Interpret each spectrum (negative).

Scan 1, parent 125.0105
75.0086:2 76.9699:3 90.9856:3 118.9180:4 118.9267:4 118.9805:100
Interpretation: Likely inorganic or metal-containing ion.

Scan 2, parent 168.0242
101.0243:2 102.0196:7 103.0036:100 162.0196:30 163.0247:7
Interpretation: Formula: undetermined. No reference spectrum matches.

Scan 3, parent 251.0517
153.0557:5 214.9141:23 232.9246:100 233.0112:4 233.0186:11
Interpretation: Likely inorganic or metal-containing ion.

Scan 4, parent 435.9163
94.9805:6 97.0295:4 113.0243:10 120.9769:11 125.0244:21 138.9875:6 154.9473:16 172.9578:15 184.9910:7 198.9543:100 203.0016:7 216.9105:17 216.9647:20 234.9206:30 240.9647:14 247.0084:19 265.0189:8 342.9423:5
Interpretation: Likely inorganic or metal-containing ion.

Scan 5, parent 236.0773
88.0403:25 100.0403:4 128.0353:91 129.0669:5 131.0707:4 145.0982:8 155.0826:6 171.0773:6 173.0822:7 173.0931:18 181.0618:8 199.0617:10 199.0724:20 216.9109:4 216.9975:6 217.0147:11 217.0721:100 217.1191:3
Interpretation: C8H14NO7-; most likely C8H15NO7 as [M-H]-. No structure assigned. Much of the strong signal is not assigned to this ion.

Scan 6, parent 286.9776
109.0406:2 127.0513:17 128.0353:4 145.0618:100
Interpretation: Formula: undetermined. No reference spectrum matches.

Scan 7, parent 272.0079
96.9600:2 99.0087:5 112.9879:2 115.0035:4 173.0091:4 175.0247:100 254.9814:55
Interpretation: Neutral losses: NH3 to 254.9814. Ranked ion formulas (unconfirmed): C6H10NO9S-, score 0.68; C8H7N3O6P-, score 0.29. The first would be C6H11NO9S as [M-H]-. If C6H10NO9S-: fragments: 254.9814 C6H7O9S-, 175.0247 C6H7O6-, 173.0091 C6H5O6-, 99.0087 C4H3O3-. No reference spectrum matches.

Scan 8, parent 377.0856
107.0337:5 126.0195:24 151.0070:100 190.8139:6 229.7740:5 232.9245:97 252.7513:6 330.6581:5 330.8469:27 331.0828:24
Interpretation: Low-mass fragments fit 126.0195 C5H4NO3-. Ranked ion formulas (unconfirmed): C16H23Cl2N2O2S-, score 0.19. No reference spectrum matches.

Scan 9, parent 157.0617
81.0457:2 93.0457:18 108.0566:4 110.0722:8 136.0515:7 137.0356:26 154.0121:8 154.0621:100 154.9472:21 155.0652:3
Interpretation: Ion formula probably C6H9N2O3-. Much of the strong signal is not assigned to this ion.

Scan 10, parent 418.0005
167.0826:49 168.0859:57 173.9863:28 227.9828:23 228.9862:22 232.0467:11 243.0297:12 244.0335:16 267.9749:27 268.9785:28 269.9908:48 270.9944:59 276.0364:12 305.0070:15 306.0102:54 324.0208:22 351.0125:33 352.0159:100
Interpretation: Formula: undetermined. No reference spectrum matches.

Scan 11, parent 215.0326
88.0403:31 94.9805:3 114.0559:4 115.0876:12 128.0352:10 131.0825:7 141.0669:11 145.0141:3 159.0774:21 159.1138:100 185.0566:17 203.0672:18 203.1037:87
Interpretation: Ion formula probably C5H12O7P-. Much of the strong signal is not assigned to this ion.

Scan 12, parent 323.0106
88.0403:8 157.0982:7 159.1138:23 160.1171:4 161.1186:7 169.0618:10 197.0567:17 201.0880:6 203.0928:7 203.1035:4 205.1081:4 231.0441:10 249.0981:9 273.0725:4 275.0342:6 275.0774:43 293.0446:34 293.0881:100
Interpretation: Low-mass fragments fit 88.0403 C3H6NO2-. Formula: undetermined. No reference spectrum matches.

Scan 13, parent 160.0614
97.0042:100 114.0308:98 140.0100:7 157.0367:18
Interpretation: Ion formula C6H10NO4-; adduct and structure open.

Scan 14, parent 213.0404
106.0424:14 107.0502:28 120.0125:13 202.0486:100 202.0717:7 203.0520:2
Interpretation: Ion formula probably C9H9O6-. Much of the strong signal is not assigned to this ion.

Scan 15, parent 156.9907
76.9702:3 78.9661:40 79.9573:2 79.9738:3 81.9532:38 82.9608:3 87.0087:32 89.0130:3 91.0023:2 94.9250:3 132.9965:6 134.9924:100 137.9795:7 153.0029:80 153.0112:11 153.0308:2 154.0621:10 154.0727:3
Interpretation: Formula: undetermined. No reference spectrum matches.
